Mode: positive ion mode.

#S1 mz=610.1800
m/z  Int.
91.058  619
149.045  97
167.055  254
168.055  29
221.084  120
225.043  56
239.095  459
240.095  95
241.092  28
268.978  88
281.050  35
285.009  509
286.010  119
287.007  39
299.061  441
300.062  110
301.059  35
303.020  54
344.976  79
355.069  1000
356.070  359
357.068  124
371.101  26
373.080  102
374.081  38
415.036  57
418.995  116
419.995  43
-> Reads as siloxane background ion. (p = 0.95). It comes off at 37 s.

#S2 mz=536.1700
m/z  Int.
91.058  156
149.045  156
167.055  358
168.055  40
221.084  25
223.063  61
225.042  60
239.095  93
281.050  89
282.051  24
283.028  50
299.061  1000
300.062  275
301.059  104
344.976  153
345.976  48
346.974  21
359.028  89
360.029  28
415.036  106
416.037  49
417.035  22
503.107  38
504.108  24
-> Reads as siloxane background ion. (p = 0.95). It comes off at 37 s.

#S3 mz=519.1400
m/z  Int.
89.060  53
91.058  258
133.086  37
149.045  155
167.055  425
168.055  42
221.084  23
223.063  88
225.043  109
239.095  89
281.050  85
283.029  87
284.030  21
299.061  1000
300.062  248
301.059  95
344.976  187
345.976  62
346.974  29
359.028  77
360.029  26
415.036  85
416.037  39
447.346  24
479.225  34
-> Reads as siloxane background ion. (p = 0.95). It comes off at 37 s.

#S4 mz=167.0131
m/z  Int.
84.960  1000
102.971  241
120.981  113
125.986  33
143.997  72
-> Reads as inorganic or metal-containing ion. (p = 0.80). It comes off at 38 s.

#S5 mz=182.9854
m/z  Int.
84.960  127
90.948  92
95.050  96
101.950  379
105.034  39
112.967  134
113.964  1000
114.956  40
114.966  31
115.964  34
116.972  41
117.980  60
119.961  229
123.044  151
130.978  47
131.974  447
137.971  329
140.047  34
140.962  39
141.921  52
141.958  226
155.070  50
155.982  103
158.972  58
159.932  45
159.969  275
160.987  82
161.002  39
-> Reads as inorganic or metal-containing ion. (p = 0.80). It comes off at 39 s.

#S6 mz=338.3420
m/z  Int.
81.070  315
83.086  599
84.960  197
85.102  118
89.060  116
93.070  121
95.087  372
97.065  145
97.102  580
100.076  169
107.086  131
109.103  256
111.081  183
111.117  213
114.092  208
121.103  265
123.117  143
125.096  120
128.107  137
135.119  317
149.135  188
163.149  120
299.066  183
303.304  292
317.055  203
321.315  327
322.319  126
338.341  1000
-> Assigned ions: 321.315 C22H41O+, 303.304 C22H39+, 111.117 C8H15+, 97.102 C7H13+, 83.086 C6H11+, 81.070 C6H9+. Ion C22H44NO+, likely [M+H]+ of C22H43NO; structure open. Class: Fatty Acyls. (p = 0.94). It comes off at 39 s.

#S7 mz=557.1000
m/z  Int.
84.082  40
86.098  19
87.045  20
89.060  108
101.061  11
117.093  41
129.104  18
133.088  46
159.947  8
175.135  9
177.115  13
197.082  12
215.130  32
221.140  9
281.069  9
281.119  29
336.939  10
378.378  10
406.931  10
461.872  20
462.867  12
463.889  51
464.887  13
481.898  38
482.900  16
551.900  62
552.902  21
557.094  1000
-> Low-mass fragments fit 101.061 C5H9O2+, 89.060 C4H9O2+, 87.045 C4H7O2+. It comes off at 40 s.

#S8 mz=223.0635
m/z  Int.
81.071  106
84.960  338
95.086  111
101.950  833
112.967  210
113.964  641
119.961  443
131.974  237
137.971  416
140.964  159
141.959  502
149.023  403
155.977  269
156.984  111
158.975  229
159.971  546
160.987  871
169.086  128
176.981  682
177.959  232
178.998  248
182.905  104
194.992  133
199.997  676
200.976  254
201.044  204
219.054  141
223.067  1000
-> Low-mass fragments fit 95.086 C7H11+, 81.071 C6H9+. It comes off at 40 s.

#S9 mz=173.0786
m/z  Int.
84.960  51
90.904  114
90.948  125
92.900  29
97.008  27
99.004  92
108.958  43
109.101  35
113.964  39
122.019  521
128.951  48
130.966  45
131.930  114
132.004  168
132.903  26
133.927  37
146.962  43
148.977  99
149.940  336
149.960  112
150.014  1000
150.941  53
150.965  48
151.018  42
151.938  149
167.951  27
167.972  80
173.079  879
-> Ion formula probably C6H14NaO4+. The call may need more than this one scan. Much of the strong signal is not assigned to this ion. It comes off at 40 s.

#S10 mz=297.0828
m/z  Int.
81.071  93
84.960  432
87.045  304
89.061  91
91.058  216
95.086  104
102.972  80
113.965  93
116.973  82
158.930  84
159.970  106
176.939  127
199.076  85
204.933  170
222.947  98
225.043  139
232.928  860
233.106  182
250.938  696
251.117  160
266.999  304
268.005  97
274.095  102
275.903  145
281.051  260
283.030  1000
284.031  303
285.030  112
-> Reads as iron adduct ion (FeC10H25O4S+). (p = 0.56). It comes off at 40 s.

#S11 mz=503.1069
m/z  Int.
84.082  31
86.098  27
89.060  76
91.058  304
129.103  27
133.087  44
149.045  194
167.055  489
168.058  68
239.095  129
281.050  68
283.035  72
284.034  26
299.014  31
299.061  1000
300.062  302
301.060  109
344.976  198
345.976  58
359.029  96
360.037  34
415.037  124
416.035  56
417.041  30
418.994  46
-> Reads as siloxane background ion. (p = 0.95). It comes off at 42 s.

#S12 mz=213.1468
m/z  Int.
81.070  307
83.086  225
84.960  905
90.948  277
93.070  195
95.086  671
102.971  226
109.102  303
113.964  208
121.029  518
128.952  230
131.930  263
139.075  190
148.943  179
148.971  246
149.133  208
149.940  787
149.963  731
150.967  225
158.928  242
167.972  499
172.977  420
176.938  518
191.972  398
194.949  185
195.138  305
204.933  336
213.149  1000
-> No confident match or formula. It comes off at 42 s.

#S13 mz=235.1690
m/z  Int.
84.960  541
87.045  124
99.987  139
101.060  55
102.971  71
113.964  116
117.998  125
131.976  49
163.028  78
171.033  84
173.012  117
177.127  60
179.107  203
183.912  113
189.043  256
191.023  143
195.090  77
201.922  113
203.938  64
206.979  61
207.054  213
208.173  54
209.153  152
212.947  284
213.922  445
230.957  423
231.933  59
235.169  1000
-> Assigned ions: 209.153 C13H21O2+, 179.107 C11H15O2+, 177.127 C12H17O+, 87.045 C4H7O2+. Ion formula probably C15H23O2+. Much of the strong signal is not assigned to this ion. It comes off at 42 s.

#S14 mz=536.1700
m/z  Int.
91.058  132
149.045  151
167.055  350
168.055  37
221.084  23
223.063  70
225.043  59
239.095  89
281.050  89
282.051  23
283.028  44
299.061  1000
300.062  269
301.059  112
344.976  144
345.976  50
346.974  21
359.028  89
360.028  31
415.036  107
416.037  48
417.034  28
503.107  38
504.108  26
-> Reads as siloxane background ion. (p = 0.95). It comes off at 43 s.

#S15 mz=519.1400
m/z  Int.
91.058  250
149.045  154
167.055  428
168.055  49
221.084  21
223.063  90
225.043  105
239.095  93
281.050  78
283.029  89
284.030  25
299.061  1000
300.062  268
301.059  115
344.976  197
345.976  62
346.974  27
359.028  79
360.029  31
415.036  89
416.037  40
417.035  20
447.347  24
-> Reads as siloxane background ion. (p = 0.95). It comes off at 43 s.

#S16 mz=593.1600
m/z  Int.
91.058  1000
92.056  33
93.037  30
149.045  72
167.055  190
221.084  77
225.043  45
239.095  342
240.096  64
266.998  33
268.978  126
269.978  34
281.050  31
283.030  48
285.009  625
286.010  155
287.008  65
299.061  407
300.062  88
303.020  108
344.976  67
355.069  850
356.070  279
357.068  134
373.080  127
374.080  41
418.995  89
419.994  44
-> Reads as siloxane background ion. (p = 0.95). It comes off at 43 s.

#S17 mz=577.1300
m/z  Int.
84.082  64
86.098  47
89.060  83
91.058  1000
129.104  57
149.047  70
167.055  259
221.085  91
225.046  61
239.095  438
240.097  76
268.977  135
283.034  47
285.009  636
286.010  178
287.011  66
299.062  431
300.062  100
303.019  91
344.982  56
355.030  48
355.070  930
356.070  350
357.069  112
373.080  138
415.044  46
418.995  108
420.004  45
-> Reads as siloxane background ion. (p = 0.95). It comes off at 43 s.

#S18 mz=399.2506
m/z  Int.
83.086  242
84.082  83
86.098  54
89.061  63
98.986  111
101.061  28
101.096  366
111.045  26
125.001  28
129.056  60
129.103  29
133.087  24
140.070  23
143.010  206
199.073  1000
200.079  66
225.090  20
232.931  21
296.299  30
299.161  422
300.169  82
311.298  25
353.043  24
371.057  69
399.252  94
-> Assigned ions: 299.161 C12H28O6P+, 199.073 C6H16O5P+, 101.096 C6H13O+, 83.086 C6H11+. Likely Tri(butoxyethyl)phosphate, CCCCOCCOP(=O)(OCCOCCCC)OCCOCCCC or a close isomer (C18H39O7P, [M+H]+). Class: Organic phosphoric acids and derivatives. (p = 0.87). It comes off at 44 s.
Chance of each structure for C18H39O7P [M+H]+: Tri(butoxyethyl)phosphate, CCCCOCCOP(=O)(OCCOCCCC)OCCOCCCC: 44%; none of these: 56%

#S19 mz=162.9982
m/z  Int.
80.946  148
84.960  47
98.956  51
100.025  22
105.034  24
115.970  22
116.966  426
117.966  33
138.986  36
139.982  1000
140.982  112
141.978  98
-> Reads as inorganic or metal-containing ion. (p = 0.80). It comes off at 44 s.

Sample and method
MS platform: Q Exactive
Run details: run type: blank
Dataset: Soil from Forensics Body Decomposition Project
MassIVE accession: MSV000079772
